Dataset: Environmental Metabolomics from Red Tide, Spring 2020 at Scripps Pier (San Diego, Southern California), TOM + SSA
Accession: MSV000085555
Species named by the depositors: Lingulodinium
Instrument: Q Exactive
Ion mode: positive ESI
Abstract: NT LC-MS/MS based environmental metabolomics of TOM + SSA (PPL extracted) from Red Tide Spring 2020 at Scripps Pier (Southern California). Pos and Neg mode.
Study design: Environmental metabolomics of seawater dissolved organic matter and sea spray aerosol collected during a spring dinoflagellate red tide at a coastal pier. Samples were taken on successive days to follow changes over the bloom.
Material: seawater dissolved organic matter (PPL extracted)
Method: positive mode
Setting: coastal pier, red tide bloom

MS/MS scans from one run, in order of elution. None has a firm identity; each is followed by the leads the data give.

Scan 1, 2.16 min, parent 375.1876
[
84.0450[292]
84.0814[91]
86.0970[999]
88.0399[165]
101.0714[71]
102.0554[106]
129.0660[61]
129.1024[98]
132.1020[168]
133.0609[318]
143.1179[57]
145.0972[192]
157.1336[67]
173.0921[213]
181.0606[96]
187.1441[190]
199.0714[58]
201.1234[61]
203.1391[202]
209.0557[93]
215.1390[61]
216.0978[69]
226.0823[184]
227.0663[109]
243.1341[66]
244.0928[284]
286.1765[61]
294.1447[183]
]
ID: Tentatively Asp-Gln-Ile, CCC(C)C(NC(=O)C(CCC(N)=O)NC(=O)C(N)CC(=O)O)C(=O)O or a related isomer (C15H26N4O7, [M+H]+).
Fragment ions: 84.0450 C4H6NO+; 84.0814 C5H10N+; 86.0970 C5H12N+; 88.0399 C3H6NO2+; 101.0714 C4H9N2O+; 102.0554 C4H8NO2+; 129.0660 C5H9N2O2+; 129.1024 C6H13N2O+; 132.1020 C6H14NO2+; 133.0609 C4H9N2O3+; 143.1179 C7H15N2O+; 145.0972 C6H13N2O2+; 157.1336 C8H17N2O+; 173.0921 C7H13N2O3+; 181.0606 C8H9N2O3+; 187.1441 C9H19N2O2+; 199.0714 C8H11N2O4+; 201.1234 C9H17N2O3+; 203.1391 C9H19N2O3+; 215.1390 C10H19N2O3+; 216.0978 C8H14N3O4+; 226.0823 C9H12N3O4+; 227.0663 C9H11N2O5+; 243.1341 C11H19N2O4+; 244.0928 C9H14N3O5+; 286.1765 C13H24N3O4+ (C2H3NO3 lost); 294.1447 C14H20N3O4+ (CH7NO3 lost)

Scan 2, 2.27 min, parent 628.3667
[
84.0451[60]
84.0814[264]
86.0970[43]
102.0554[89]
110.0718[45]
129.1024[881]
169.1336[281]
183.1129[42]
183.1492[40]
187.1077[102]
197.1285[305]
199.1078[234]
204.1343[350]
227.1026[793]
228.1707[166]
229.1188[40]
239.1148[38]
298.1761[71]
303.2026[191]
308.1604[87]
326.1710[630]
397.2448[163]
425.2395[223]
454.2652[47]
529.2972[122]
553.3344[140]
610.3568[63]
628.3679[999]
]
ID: Ion formula probably C28H50N7O9+.
Fragment ions: 84.0451 C4H6NO+; 84.0814 C5H10N+; 86.0970 C5H12N+; 102.0554 C4H8NO2+; 110.0718 C5H8N3+; 129.1024 C6H13N2O+; 169.1336 C9H17N2O+; 183.1129 C9H15N2O2+; 183.1492 C10H19N2O+; 187.1077 C8H15N2O3+; 197.1285 C10H17N2O2+; 199.1078 C9H15N2O3+; 204.1343 C8H18N3O3+; 227.1026 C10H15N2O4+; 228.1707 C11H22N3O2+; 229.1188 C10H17N2O4+; 239.1148 C10H15N4O3+; 298.1761 C14H24N3O4+; 303.2026 C13H27N4O4+; 308.1604 C15H22N3O4+; 326.1710 C15H24N3O5+; 425.2395 C20H33N4O6+; 454.2652 C21H36N5O6+; 529.2972 C23H41N6O8+ (C5H9NO lost); 553.3344 C26H45N6O7+ (C2H5NO2 lost); 610.3568 C28H48N7O8+ (H2O lost); 628.3679 precursor

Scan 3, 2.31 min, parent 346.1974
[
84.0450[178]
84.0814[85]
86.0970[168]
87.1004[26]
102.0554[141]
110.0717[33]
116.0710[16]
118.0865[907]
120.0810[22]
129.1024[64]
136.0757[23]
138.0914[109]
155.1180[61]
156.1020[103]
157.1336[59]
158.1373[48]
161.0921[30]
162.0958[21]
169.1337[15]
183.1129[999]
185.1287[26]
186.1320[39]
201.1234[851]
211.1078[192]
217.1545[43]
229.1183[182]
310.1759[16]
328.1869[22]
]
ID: Tentatively Glu-Val-Val, CC(C)C(NC(=O)C(NC(=O)C(N)CCC(=O)O)C(C)C)C(=O)O or a related isomer (C15H27N3O6, [M+H]+). Likely class: Polypeptides.
Fragment ions: 84.0450 C4H6NO+; 84.0814 C5H10N+; 86.0970 C5H12N+; 102.0554 C4H8NO2+; 118.0865 C5H12NO2+; 129.1024 C6H13N2O+; 138.0914 C8H12NO+; 155.1180 C8H15N2O+; 156.1020 C8H14NO2+; 157.1336 C8H17N2O+; 183.1129 C9H15N2O2+; 201.1234 C9H17N2O3+; 211.1078 C10H15N2O3+; 217.1545 C10H21N2O3+; 229.1183 C10H17N2O4+
Ranked candidates for C15H27N3O6 [M+H]+: Glu-Val-Val, CC(C)C(NC(=O)C(NC(=O)C(N)CCC(=O)O)C(C)C)C(=O)O (0.58); not listed (0.42)
